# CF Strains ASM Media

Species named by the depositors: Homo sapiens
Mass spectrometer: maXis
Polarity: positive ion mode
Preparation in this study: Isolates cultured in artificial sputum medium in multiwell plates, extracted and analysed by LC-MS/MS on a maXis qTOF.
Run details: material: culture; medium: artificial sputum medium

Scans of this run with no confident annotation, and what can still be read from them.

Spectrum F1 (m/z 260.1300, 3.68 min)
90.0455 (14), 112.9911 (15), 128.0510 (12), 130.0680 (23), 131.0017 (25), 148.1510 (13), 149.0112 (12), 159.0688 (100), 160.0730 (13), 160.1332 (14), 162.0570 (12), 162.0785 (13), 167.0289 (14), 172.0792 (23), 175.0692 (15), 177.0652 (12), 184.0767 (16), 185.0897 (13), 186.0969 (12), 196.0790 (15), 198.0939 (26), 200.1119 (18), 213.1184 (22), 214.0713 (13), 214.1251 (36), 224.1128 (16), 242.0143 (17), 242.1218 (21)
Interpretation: Tentative composition C15H18NO3+. This scan alone may not settle the call. Much of the strong signal is not assigned to this ion.

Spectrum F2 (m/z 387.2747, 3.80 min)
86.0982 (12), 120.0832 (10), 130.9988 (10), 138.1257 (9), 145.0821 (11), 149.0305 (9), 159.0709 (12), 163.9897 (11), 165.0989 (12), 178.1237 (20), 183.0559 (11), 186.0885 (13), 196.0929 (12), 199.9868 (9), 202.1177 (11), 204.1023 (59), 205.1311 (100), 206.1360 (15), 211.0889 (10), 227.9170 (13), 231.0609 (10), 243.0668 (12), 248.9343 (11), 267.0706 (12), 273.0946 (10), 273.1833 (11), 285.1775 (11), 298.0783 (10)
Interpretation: Ion formula C20H36N4NaO2+; adduct and structure open. This scan alone may not settle the call. Estimated probability 0.94.
Fragment ions: 138.1257 = C7H17NNa+; 165.0989 = C7H14N2NaO+; 178.1237 = C11H16NO+; 186.0885 = C10H13NNaO+; 204.1023 = C12H14NO2+; 205.1311 = C10H18N2NaO+

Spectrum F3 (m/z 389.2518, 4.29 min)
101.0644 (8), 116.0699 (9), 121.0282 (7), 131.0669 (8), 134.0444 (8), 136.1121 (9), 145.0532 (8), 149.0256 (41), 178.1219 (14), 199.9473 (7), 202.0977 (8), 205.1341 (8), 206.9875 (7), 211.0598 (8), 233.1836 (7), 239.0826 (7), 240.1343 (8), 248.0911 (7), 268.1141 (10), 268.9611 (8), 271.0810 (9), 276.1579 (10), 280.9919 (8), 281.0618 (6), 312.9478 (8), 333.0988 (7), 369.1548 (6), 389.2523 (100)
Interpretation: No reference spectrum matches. No confident formula. Low-mass fragments fit 136.1121 C9H14N+, 116.0699 C5H10NO2+.

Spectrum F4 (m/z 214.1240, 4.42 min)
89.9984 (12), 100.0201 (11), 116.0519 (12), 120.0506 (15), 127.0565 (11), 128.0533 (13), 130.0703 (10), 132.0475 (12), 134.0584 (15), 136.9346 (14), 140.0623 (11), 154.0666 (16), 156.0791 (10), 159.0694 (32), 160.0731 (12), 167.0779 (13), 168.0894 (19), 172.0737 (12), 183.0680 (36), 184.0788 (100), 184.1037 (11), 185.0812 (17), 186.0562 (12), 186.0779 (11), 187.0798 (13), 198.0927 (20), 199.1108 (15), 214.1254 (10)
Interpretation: Ion formula C14H16NO+; adduct and structure open. This scan alone may not settle the call. Much of the strong signal is not assigned to this ion.

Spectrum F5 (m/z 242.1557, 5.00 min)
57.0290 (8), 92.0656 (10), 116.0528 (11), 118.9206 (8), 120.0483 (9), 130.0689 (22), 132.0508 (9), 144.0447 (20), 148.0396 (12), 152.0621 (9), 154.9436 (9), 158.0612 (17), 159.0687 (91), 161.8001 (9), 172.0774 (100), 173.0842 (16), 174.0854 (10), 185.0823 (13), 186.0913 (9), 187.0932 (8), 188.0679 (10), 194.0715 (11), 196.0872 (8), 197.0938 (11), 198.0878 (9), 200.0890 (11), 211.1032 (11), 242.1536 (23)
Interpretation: Tentative composition C16H20NO+.

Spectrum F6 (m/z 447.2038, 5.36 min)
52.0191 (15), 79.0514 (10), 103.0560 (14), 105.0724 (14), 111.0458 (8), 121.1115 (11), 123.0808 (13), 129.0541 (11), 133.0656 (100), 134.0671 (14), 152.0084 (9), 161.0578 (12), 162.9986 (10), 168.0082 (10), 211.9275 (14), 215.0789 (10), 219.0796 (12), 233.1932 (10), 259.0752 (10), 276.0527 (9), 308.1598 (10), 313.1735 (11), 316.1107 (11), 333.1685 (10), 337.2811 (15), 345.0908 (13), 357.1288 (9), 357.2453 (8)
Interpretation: Tentative composition C24H31O8+. This scan alone may not settle the call. Estimated probability 0.83.
Fragment ions: 123.0808 = C8H11O+; 129.0541 = C6H9O3+; 133.0656 = C9H9O+; 219.0796 = C16H11O+; 333.1685 = C19H25O5+

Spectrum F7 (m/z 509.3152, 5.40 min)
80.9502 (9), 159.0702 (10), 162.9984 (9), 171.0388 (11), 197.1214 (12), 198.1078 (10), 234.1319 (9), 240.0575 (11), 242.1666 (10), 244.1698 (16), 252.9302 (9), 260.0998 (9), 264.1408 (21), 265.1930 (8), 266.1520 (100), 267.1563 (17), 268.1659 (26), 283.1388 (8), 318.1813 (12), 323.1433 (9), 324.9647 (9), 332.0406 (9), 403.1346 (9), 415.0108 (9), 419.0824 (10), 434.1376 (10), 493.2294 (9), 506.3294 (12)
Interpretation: [2M+Na]+ of C16H21NO, probably HHQ, CCCCCCCc1cc(=O)c2ccccc2[nH]1. This ion alone may not settle the call. Estimated probability 0.86.
Fragment ions: 244.1698 = C16H22NO+; 268.1659 = C16H23NNaO+; 318.1813 = C20H25NNaO+; 323.1433 = C22H20NaO+

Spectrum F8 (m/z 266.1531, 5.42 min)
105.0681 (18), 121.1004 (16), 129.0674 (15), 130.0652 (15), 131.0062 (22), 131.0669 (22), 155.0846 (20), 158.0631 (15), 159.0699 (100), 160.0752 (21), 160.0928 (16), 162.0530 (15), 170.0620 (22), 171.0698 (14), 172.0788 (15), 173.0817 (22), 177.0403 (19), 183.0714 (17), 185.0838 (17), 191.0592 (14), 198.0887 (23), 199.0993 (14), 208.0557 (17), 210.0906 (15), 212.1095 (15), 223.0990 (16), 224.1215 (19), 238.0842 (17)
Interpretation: Tentative composition C16H21NNaO+. This ion alone may not settle the call. Much of the strong signal is not assigned to this ion.

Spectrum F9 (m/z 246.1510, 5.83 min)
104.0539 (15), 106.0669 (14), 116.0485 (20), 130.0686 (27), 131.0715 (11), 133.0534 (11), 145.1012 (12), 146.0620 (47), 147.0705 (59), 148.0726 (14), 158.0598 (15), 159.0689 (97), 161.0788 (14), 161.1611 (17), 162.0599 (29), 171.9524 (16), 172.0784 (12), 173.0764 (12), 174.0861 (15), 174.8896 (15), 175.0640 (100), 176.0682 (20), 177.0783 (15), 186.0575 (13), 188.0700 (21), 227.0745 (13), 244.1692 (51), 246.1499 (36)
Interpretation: Tentative composition C15H20NO2+. This scan alone may not settle the call. Much of the strong signal is not assigned to this ion.

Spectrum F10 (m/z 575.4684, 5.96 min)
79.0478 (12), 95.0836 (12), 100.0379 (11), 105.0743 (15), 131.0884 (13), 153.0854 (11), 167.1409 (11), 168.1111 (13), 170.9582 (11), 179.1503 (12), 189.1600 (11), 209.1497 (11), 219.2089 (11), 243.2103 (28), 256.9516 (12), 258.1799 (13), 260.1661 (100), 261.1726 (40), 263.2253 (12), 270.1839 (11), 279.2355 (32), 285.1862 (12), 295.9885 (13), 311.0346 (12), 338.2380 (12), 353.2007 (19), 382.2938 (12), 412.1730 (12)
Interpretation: Tentative composition C36H63O5+. This scan alone may not settle the call. Much of the strong signal is not assigned to this ion.

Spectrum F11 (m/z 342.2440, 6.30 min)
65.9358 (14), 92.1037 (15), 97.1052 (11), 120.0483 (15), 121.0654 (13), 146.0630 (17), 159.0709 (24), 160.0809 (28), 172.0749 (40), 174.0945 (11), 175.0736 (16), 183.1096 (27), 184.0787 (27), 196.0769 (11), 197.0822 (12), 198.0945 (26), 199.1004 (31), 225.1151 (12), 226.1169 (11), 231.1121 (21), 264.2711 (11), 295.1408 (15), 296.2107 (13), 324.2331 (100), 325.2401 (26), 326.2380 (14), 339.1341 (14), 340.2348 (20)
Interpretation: Tentative composition C22H32NO2+. Much of the strong signal is not assigned to this ion.

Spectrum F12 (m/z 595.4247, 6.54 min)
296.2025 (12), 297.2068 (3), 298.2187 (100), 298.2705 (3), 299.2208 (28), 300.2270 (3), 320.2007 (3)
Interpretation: Tentative composition C40H55N2O2+. Likely class: Quinolines and derivatives. Estimated probability 0.81.
Fragment ions: 296.2025 = C20H26NO+; 298.2187 = C20H28NO+

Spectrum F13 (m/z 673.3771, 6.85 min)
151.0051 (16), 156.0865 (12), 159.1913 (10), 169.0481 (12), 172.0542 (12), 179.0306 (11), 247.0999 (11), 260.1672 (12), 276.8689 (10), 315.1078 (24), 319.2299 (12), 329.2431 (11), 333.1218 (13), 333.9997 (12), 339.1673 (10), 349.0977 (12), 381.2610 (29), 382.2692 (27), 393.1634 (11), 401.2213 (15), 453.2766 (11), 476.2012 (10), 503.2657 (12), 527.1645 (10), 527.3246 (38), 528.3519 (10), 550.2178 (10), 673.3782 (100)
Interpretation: Tentative composition C32H58NaO13+. This scan alone may not settle the call.

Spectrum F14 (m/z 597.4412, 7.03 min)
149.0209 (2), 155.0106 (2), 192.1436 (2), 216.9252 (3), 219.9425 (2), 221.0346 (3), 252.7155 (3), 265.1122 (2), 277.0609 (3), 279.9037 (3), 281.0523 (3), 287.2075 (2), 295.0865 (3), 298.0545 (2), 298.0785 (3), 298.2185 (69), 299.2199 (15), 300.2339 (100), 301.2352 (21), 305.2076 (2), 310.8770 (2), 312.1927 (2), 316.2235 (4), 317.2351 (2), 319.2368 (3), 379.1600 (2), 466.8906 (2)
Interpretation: Tentative composition C40H57N2O2+. Estimated probability 0.82.
Fragment ions: 298.2185 = C20H28NO+; 300.2339 = C20H30NO+

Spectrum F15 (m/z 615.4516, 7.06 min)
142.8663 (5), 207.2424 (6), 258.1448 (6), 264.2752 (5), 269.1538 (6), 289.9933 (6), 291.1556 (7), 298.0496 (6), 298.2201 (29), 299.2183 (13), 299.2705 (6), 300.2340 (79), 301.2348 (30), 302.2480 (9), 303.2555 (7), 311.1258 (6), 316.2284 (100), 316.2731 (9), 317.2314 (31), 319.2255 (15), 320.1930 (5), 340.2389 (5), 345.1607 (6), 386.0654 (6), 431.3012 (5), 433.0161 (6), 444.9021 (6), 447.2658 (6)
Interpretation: Tentative composition C40H59N2O3+. This ion alone may not settle the call. Estimated probability 0.75.
Fragment ions: 269.1538 = C18H21O2+; 299.2705 = C17H35N2O2+; 300.2340 = C20H30NO+; 302.2480 = C20H32NO+; 316.2284 = C20H30NO2+; 319.2255 = C20H31O3+; 345.1607 = C22H21N2O2+; 447.2658 = C28H35N2O3+

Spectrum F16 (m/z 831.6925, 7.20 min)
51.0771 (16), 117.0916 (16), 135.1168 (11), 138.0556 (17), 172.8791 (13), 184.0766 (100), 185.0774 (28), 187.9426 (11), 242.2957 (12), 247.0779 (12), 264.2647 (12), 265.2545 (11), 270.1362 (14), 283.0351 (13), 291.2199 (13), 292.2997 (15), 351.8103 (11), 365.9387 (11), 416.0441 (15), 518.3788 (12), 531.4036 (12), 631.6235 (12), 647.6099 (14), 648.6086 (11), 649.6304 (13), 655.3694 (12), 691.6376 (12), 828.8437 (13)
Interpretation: Tentative composition C47H96N2O7P+. This scan alone may not settle the call.

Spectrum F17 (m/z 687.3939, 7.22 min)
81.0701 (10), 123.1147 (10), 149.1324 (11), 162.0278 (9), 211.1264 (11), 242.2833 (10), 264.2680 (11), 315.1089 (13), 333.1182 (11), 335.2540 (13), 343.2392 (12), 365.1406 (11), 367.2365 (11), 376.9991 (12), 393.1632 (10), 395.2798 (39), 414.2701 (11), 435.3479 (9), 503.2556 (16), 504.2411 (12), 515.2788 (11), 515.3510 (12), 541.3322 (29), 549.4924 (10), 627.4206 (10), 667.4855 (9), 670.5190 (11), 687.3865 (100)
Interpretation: Tentative composition C33H60NaO13+. This scan alone may not settle the call. Estimated probability 0.83.
Fragment ions: 81.0701 = C6H9+; 149.1324 = C11H17+; 315.1089 = C14H19O8+; 335.2540 = C19H36NaO3+; 393.1632 = C13H29O13+; 515.2788 = C24H44NaO10+; 541.3322 = C27H50NaO9+; 687.3865 = precursor

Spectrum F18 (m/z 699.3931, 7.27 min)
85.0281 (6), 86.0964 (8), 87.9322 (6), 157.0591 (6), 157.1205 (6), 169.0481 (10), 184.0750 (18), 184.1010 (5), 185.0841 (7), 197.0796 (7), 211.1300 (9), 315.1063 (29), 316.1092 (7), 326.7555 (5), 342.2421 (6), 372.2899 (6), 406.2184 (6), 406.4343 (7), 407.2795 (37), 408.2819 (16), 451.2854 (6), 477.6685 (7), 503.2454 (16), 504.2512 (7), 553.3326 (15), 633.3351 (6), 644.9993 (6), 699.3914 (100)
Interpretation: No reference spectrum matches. Candidate ion formulas, none certain: C41H52FN4O5+ (score 0.34, explains 88%). Neutral losses: C6H10O4 to 553.3326. Low-mass fragments fit 86.0964 C5H12N+, 85.0281 C4H5O2+.

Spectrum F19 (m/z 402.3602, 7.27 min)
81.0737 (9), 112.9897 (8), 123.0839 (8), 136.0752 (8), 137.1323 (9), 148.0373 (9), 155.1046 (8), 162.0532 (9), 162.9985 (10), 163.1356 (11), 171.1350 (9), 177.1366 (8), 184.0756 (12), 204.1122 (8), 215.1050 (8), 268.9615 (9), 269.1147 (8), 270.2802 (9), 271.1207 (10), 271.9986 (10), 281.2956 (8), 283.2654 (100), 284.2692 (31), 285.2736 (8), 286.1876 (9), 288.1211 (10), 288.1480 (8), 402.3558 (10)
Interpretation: Tentative composition C23H48NO4+. This scan alone may not settle the call. Estimated probability 0.79.
Fragment ions: 136.0752 = C8H10NO+; 137.1323 = C10H17+; 270.2802 = C17H36NO+; 283.2654 = C18H35O2+; 402.3558 = precursor
